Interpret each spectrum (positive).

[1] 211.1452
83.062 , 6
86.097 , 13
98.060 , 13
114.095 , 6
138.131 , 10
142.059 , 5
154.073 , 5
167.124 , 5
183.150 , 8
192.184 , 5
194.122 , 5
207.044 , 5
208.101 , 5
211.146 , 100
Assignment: Mass differences fit CO to 183.150. By mass alone: 86.097 C5H12N+. Commonly read as 86.097 (leucine or isoleucine immonium), though other structures fit. Retention time: 247 s.

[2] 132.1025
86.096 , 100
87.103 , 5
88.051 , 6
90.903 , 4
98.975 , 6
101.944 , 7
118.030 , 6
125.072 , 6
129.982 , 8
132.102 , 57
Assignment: Tentatively Leucine, CC(C)CC(N)C(=O)O or a related isomer (C6H13NO2, [M+H]+). Class: Carboxylic acids and derivatives. This scan alone may not settle the call. Confidence 0.57. Retention time: 248 s.
Chance of each structure for C6H13NO2 [M+H]+: 0.57 Leucine, CC(C)CC(N)C(=O)O | 0.06 Isoleucine, CCC(C)C(N)C(=O)O | 0.37 none of these
Peak formulas, by exact mass: 86.096 C5H12N+ (CH2O2 lost) | 132.102 C6H14NO2+ (precursor)

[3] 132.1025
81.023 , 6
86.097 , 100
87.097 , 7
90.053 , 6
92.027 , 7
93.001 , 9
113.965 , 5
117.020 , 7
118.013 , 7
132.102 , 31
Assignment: Tentatively Leucine, CC(C)CC(N)C(=O)O or a related isomer (C6H13NO2, [M+H]+). Class: Carboxylic acids and derivatives. This scan alone may not settle the call. Confidence 0.57. Retention time: 249 s.
Chance of each structure for C6H13NO2 [M+H]+: 0.57 Leucine, CC(C)CC(N)C(=O)O | 0.06 Isoleucine, CCC(C)C(N)C(=O)O | 0.37 none of these
Peak formulas, by exact mass: 86.097 C5H12N+ (CH2O2 lost) | 132.102 C6H14NO2+ (precursor)

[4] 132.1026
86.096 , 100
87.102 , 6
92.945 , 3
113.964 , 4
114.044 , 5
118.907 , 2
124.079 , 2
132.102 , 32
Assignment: Tentatively Leucine, CC(C)CC(N)C(=O)O or a related isomer (C6H13NO2, [M+H]+). Class: Carboxylic acids and derivatives. Confidence 0.61. Retention time: 250 s.
Chance of each structure for C6H13NO2 [M+H]+: 0.61 Leucine, CC(C)CC(N)C(=O)O | 0.07 Isoleucine, CCC(C)C(N)C(=O)O | 0.32 none of these
Peak formulas, by exact mass: 86.096 C5H12N+ (CH2O2 lost) | 132.102 C6H14NO2+ (precursor)

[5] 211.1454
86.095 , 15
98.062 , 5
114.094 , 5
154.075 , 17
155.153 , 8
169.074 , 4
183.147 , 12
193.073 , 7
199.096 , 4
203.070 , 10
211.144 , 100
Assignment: Composition C11H19N2O2+; not identified further. Retention time: 252 s.

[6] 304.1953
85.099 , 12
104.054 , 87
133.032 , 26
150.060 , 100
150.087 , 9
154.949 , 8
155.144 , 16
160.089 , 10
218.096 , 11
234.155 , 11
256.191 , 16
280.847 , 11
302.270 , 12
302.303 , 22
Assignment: Composition C15H30NO3S+; not identified further. This scan alone may not settle the call. Retention time: 253 s.

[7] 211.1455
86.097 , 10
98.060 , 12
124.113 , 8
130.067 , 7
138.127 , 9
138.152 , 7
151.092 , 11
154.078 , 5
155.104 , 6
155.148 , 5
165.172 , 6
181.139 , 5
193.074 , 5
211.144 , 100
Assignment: Composition C11H19N2O2+; not identified further. This scan alone may not settle the call. Retention time: 253 s.

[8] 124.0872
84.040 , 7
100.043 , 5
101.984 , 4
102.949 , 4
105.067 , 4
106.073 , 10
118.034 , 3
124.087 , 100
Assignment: Ion C6H10N3+, likely [M+H]+ of C6H9N3; structure open. Retention time: 254 s.

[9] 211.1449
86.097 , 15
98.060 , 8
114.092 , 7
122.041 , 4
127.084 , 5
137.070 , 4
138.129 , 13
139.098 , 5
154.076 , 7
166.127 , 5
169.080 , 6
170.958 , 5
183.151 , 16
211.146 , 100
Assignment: By mass alone: 114.092 C6H12NO+, 86.097 C5H12N+. Commonly read as 86.097 (leucine or isoleucine immonium), though other structures fit. Retention time: 254 s.

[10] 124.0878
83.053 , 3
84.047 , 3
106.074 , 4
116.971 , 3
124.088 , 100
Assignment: Ion formula probably C6H10N3+. This scan alone may not settle the call. Retention time: 255 s.

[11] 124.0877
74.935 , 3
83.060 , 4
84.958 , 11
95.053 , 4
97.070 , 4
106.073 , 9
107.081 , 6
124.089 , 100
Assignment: Ion formula probably C6H10N3+. This scan alone may not settle the call. Retention time: 256 s.

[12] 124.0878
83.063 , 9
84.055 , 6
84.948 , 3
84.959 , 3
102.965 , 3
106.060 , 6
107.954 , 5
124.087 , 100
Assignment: Ion formula probably C6H10N3+. This scan alone may not settle the call. Retention time: 257 s.

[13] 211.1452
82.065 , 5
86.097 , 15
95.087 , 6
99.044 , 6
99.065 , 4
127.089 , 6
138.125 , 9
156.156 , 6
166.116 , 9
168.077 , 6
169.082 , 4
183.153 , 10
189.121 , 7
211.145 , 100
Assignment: Ion C11H19N2O2+, likely [M+H]+ of C11H18N2O2; structure open. Retention time: 257 s.

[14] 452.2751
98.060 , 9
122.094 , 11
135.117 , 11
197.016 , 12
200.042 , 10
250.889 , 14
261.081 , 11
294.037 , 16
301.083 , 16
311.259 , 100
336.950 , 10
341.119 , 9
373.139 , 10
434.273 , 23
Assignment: Ion formula probably C21H43NO7P+. This scan alone may not settle the call. Retention time: 259 s.

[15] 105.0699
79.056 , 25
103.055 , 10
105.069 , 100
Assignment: Composition C8H9+; not identified further. This scan alone may not settle the call. Retention time: 263 s.

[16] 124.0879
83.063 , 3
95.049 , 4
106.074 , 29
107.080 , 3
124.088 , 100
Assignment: Ion formula probably C6H10N3+. This scan alone may not settle the call. Retention time: 267 s.

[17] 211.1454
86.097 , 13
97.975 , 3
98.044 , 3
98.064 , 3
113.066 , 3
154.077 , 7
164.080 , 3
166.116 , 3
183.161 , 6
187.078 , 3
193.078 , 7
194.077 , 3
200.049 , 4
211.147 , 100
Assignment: By mass alone: 86.097 C5H12N+. Commonly read as 86.097 (leucine or isoleucine immonium), though other structures fit. Retention time: 267 s.

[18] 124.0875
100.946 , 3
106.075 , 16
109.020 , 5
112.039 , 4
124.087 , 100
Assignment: Ion formula probably C6H10N3+. Retention time: 269 s.

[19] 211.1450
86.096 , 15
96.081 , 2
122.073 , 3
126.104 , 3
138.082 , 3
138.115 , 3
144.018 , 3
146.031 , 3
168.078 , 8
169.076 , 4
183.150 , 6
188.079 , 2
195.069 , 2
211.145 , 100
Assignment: Ion C11H19N2O2+, likely [M+H]+ of C11H18N2O2; structure open. Retention time: 269 s.

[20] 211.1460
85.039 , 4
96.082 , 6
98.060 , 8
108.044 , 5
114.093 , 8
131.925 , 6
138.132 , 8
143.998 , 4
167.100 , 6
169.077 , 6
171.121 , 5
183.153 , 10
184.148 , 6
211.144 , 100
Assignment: Composition C11H19N2O2+; not identified further. This scan alone may not settle the call. Retention time: 272 s.

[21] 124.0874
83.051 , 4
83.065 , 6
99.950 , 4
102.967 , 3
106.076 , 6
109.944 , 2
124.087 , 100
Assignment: Ion C6H10N3+, likely [M+H]+ of C6H9N3; structure open. Retention time: 273 s.

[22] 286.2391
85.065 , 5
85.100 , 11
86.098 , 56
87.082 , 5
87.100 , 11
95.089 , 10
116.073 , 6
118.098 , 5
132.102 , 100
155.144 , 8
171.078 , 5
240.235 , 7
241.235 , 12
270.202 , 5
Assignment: Ion C16H32NO3+, likely [M+H]+ of C16H31NO3; structure open. This scan alone may not settle the call. Confidence 0.90. Retention time: 276 s.
Chance of each structure for C16H31NO3 [M+H]+: 0.28 Leu-C10:0, CCCCCCCCCC(=O)NC(CC(C)C)C(=O)O | 0.08 2-(decanoylamino)hexanoic acid, CCCCCCCCCC(=O)NC(CCCC)C(=O)O | 0.05 2-(decanoylamino)-3-methylpentanoic acid, CCCCCCCCCC(=O)NC(C(=O)O)C(C)CC (in silico) | 0.59 none of these
Peak formulas, by exact mass: 85.065 C5H9O+ | 132.102 C6H14NO2+ | 155.144 C10H19O+

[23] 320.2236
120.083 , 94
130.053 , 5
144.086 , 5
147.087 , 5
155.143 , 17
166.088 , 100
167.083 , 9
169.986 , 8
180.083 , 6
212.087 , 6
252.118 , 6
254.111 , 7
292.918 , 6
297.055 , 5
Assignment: Composition C19H30NO3+; not identified further. This scan alone may not settle the call. Some main peaks are unassigned, so the spectrum may be mixed. Retention time: 279 s.

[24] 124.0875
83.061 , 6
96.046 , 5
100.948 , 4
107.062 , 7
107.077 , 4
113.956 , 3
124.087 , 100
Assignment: Composition C6H10N3+; not identified further. This scan alone may not settle the call. Retention time: 280 s.

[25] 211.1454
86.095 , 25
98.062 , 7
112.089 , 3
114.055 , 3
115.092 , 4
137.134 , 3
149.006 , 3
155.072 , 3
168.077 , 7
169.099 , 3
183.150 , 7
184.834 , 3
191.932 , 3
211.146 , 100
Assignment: Mass differences fit CO to 183.150, C3H6 to 169.099. By mass alone: 137.134 C10H17+, 114.055 C5H8NO2+. Retention time: 281 s.

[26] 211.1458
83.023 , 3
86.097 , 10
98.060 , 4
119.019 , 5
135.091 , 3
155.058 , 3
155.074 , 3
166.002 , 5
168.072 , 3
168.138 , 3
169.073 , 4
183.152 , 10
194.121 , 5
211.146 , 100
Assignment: Composition C11H19N2O2+; not identified further. This scan alone may not settle the call. Retention time: 283 s.

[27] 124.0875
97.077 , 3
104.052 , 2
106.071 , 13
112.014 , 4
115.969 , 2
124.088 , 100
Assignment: Ion formula probably C6H10N3+. This scan alone may not settle the call. Retention time: 286 s.

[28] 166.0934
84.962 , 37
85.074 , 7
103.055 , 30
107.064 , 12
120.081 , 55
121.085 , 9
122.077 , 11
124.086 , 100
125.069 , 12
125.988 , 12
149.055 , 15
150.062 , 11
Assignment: No confident match or formula. Retention time: 296 s.

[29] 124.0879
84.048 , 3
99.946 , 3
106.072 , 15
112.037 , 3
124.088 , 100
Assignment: Ion formula probably C6H10N3+. This scan alone may not settle the call. Retention time: 296 s.

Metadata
Organism or sample type: Escherichia coli
Instrument: maXis 4G
Study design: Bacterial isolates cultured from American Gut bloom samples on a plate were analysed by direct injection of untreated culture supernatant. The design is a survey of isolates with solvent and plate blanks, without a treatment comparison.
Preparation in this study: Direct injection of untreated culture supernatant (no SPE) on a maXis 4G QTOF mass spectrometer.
Material: culture supernatant
Extract: untreated, no SPE
Method: direct injection, maXis 4G
Setting: American Gut bloom isolates
Dataset: AMG Bloom Attack untreated supernatant
